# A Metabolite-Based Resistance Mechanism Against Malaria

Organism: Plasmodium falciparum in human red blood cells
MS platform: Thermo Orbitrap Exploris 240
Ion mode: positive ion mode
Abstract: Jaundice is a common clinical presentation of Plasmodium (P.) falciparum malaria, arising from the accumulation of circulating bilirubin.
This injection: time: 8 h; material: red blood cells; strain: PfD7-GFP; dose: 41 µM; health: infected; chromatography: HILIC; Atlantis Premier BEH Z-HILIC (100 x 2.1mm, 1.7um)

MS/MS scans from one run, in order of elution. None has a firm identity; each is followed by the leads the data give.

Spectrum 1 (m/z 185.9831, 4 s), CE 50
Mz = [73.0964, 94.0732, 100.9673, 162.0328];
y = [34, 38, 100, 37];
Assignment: Reads as inorganic or metal-containing ion. This scan alone may not settle the call. Confidence 0.78.

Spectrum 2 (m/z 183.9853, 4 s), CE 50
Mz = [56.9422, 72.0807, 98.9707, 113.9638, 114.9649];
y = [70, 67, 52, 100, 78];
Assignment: Reads as inorganic or metal-containing ion. Confidence 0.80.

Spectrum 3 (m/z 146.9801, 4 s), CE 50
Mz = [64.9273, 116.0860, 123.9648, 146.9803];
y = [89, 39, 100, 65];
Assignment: Reads as inorganic or metal-containing ion. This scan alone may not settle the call. Confidence 0.78.
